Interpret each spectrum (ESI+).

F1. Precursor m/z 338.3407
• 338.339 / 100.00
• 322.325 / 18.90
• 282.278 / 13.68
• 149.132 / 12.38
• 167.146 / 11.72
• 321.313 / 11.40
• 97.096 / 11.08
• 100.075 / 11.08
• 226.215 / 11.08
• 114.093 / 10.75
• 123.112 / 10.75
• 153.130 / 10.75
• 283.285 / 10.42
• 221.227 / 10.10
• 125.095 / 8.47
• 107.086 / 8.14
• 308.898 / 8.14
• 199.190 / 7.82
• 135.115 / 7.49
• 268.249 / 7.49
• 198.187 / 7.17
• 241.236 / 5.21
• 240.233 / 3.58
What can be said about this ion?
Ion C22H44NO+, likely [M+H]+ of C22H43NO; structure open. (p = 0.86). RT 7.3 min.
Peak formulas, by exact mass: 100.075 = C5H10NO+; 107.086 = C8H11+; 125.095 = C8H13O+; 149.132 = C11H17+; 221.227 = C16H29+; 226.215 = C14H28NO+; 240.233 = C15H30NO+; 282.278 = C18H36NO+; 321.313 = C22H41O+; 338.339 = C22H44NO+ precursor

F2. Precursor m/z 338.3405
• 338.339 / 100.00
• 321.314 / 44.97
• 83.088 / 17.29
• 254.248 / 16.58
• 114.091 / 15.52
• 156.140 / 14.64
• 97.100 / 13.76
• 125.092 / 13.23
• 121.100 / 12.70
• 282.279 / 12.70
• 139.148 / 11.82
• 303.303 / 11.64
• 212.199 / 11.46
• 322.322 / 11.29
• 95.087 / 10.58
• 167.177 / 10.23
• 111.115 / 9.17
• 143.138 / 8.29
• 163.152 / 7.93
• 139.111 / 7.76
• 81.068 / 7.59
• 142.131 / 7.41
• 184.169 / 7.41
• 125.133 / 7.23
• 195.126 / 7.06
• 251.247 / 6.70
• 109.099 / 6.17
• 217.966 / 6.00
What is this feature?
A weak lead: FA 22:1 amide, C22H43NO, [M+H]+. RT 7.3 min.

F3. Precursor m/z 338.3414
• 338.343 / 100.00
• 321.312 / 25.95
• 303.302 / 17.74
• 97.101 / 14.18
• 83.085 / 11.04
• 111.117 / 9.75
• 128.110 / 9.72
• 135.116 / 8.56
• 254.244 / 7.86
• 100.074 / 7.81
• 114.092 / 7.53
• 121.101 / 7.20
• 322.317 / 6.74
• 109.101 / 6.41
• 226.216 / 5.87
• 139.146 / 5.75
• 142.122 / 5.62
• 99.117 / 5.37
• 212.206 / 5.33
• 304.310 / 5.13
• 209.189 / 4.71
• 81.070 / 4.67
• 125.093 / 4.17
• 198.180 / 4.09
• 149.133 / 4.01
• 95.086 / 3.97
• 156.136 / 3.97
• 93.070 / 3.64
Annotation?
Composition C22H44NO+; not identified further. Likely class: Fatty Acyls. (p = 1.00). RT 7.3 min.
Peak formulas, by exact mass: 81.070 = C6H9+; 83.085 = C6H11+; 93.070 = C7H9+; 95.086 = C7H11+; 97.101 = C7H13+; 99.117 = C7H15+; 109.101 = C8H13+; 111.117 = C8H15+; 114.092 = C6H12NO+; 121.101 = C9H13+; 135.116 = C10H15+; 142.122 = C8H16NO+; 149.133 = C11H17+; 209.189 = C14H25O+; 226.216 = C14H28NO+; 303.302 = C22H39+; 338.343 = C22H44NO+ precursor

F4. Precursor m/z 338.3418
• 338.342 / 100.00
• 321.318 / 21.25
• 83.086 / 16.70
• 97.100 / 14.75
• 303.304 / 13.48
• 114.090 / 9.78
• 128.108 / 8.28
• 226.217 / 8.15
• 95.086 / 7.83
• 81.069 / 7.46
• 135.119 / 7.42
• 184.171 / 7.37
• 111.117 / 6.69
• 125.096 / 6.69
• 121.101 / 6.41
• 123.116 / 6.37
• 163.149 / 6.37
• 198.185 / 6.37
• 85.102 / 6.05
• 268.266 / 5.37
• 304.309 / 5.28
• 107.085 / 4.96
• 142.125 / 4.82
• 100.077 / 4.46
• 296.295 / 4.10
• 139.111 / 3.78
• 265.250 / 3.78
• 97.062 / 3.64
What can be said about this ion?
Composition C22H44NO+; not identified further. (p = 1.00). RT 7.3 min.
Peak formulas, by exact mass: 81.069 = C6H9+; 83.086 = C6H11+; 85.102 = C6H13+; 95.086 = C7H11+; 97.100 = C7H13+; 107.085 = C8H11+; 111.117 = C8H15+; 121.101 = C9H13+; 123.116 = C9H15+; 125.096 = C8H13O+; 139.111 = C9H15O+; 163.149 = C12H19+; 198.185 = C12H24NO+; 226.217 = C14H28NO+; 296.295 = C19H38NO+; 303.304 = C22H39+; 338.342 = C22H44NO+ precursor

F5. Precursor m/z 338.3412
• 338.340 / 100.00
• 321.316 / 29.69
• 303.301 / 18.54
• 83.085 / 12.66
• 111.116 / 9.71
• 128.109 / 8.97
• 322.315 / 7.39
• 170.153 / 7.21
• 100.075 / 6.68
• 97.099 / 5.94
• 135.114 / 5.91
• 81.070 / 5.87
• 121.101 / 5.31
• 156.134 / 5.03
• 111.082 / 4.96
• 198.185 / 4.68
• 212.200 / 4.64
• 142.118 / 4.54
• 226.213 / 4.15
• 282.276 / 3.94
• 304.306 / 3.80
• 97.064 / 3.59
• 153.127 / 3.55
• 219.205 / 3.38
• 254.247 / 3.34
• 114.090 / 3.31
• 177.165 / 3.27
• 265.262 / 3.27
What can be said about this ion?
Ion C22H44NO+, likely [M+H]+ of C22H43NO; structure open. A better scan would help confirm this. (p = 0.83). RT 7.4 min.
Peak formulas, by exact mass: 81.070 = C6H9+; 83.085 = C6H11+; 97.064 = C6H9O+; 100.075 = C5H10NO+; 111.116 = C8H15+; 121.101 = C9H13+; 153.127 = C10H17O+; 170.153 = C10H20NO+; 198.185 = C12H24NO+; 212.200 = C13H26NO+; 254.247 = C16H32NO+; 321.316 = C22H41O+; 338.340 = C22H44NO+ precursor

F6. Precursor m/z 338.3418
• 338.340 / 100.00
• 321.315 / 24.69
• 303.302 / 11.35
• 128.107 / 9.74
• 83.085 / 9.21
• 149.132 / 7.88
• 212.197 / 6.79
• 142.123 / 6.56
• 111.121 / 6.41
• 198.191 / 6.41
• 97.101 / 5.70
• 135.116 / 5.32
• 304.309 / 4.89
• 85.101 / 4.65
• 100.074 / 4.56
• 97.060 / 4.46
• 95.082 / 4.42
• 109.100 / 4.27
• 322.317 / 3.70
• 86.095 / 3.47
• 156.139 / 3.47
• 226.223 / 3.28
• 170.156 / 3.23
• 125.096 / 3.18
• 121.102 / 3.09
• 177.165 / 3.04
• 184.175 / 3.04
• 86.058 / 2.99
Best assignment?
A weak lead: FA 22:1 amide, C22H43NO, [M+H]+. RT 7.4 min.

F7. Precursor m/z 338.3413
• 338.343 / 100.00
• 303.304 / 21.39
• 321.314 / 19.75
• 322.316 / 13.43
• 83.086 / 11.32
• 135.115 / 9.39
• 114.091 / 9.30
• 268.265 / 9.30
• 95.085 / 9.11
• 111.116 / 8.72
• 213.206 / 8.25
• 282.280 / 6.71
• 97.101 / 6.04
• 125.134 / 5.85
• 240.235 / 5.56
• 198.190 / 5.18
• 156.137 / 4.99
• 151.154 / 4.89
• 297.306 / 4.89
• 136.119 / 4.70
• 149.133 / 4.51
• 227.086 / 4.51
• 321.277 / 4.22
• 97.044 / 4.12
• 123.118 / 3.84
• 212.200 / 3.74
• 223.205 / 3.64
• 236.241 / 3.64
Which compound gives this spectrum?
A weak lead: FA 22:1 amide, C22H43NO, [M+H]+. RT 7.4 min.

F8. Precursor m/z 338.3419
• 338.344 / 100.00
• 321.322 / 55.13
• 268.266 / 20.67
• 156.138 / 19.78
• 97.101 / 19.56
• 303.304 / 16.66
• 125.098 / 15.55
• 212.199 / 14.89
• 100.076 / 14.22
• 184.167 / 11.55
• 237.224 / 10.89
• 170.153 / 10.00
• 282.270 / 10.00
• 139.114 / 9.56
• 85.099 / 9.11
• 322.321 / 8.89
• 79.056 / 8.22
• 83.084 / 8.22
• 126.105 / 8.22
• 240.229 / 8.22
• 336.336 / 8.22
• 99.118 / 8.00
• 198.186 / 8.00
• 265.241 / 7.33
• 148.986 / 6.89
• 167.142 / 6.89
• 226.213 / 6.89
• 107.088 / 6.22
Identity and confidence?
Composition C22H44NO+; not identified further. A better scan would help confirm this. RT 7.4 min.

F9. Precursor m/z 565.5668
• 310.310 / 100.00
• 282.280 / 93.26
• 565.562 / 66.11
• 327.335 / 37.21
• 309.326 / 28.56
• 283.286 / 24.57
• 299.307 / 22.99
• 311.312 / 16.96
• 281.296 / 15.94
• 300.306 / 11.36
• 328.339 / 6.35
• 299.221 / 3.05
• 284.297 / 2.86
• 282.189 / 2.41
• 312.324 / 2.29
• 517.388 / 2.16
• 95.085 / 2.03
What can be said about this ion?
[M+H]+ of C36H72N2O2; probably N-[2-(hexadecanoylamino)ethyl]octadecanamide, CCCCCCCCCCCCCCCCCC(=O)NCCNC(=O)CCCCCCCCCCCCCCC or a near isomer. Likely class: Fatty Acyls. (p = 0.73). RT 7.4 min.
Chance of each structure for C36H72N2O2 [M+H]+: N-[2-(hexadecanoylamino)ethyl]octadecanamide, CCCCCCCCCCCCCCCCCC(=O)NCCNC(=O)CCCCCCCCCCCCCCC, p=0.73; other, p=0.27
Peak formulas, by exact mass: 281.296 = C18H37N2+; 282.280 = C18H36NO+; 299.307 = C18H39N2O+; 309.326 = C20H41N2+; 310.310 = C20H40NO+; 327.335 = C20H43N2O+; 565.562 = C36H73N2O2+ precursor

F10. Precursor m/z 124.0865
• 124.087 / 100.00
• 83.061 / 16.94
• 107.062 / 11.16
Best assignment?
Best ion formula, uncertain: C6H10N3+. A better scan would help confirm this. RT 7.5 min.

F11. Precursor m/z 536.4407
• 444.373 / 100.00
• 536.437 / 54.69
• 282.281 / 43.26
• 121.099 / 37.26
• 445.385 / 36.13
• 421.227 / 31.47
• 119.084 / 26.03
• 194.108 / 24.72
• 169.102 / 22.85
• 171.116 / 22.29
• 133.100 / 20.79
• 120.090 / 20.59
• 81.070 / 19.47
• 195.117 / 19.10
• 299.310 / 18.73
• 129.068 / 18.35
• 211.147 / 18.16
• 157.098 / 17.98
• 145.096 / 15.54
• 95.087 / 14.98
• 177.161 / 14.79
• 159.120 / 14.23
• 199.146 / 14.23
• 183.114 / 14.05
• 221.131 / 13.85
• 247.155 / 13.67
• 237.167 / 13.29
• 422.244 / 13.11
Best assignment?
Unknown. RT 7.9 min.

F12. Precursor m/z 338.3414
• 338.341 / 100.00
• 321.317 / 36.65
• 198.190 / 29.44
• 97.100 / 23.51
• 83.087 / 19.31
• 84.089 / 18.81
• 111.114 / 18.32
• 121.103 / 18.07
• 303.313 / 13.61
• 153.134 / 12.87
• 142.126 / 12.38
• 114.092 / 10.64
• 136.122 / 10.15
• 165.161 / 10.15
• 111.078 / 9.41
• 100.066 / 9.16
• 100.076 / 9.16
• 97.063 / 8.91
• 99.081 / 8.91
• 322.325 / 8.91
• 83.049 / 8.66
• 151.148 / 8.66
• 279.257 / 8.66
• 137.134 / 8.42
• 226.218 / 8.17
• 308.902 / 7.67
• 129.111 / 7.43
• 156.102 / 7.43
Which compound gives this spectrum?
Composition C22H44NO+; not identified further. RT 7.9 min.

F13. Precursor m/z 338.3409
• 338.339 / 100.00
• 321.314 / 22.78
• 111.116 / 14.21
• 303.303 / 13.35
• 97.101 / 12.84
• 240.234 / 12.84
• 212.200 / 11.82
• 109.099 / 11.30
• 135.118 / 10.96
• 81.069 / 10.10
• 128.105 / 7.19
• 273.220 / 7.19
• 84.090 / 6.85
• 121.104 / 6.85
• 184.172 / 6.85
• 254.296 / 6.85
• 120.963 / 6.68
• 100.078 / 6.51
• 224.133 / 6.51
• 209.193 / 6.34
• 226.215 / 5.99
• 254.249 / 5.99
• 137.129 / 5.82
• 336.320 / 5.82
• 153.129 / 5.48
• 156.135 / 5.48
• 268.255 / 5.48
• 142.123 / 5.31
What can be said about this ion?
Probably FA 22:1 amide, C22H43NO, as [M+H]+. RT 7.9 min.

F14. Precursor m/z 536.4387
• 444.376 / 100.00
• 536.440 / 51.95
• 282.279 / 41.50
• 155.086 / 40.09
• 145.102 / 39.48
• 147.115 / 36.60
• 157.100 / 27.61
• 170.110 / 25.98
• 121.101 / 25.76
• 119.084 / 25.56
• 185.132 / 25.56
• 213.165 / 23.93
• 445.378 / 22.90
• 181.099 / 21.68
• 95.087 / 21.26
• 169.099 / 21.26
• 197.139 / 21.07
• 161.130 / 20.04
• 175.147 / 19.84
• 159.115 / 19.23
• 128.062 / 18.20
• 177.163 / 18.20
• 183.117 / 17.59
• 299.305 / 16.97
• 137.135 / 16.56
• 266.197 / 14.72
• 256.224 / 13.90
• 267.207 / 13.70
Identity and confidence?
No annotation. RT 7.9 min.

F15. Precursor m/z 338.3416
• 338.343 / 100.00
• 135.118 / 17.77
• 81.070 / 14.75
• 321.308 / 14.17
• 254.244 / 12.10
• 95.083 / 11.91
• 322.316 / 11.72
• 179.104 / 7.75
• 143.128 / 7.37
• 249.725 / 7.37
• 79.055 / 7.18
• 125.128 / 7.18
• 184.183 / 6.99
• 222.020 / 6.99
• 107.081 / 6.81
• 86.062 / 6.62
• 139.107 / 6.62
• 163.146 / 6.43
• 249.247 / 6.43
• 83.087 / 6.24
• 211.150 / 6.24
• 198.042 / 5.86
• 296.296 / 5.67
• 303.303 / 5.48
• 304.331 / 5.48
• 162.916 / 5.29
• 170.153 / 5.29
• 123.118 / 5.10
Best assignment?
Composition C22H44NO+; not identified further. A better scan would help confirm this. RT 8.0 min.

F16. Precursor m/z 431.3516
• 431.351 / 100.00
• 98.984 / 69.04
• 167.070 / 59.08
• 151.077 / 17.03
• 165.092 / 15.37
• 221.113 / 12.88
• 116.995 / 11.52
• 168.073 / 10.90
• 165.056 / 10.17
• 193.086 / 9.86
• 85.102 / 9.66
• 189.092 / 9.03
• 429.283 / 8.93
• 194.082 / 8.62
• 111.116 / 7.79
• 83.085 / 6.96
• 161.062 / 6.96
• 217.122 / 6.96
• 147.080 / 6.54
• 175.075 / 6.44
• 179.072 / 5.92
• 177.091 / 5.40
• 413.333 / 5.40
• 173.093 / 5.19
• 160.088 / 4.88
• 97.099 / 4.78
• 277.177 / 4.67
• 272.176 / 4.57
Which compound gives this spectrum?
Best ion formula, uncertain: C28H47O3+. A better scan would help confirm this. RT 8.1 min.

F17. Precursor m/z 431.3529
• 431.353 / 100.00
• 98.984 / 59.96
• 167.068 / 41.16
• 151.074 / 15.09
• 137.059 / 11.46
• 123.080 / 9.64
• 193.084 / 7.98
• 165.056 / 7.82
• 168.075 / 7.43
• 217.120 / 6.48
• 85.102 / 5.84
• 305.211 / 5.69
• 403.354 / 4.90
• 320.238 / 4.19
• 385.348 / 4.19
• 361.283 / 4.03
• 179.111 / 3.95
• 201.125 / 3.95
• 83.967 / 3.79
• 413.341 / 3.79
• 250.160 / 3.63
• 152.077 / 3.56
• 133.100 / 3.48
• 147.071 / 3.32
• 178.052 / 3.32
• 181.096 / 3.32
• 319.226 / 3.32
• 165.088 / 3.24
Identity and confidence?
Best ion formula, uncertain: C28H47O3+. A better scan would help confirm this. Much of the strong signal is not assigned to this ion. RT 8.1 min.

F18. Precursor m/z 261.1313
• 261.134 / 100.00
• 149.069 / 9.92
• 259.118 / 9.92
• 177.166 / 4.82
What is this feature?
Best ion formula, uncertain: C11H18N4NaO2+. RT 8.2 min.

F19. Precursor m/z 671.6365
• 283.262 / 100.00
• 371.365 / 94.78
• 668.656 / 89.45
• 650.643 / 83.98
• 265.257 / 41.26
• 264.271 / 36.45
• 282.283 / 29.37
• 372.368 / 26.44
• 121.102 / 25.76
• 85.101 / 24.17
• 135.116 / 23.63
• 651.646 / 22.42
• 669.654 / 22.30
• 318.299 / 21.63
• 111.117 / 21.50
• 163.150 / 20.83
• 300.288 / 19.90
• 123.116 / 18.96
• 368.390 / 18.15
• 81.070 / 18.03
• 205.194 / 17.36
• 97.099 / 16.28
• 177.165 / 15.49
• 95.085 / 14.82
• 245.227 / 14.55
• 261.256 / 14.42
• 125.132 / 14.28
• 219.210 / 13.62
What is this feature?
No confident match or formula. RT 8.3 min.

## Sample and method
MS platform: maXis
Run type: blank
Title: AMG 500 09202016
Repository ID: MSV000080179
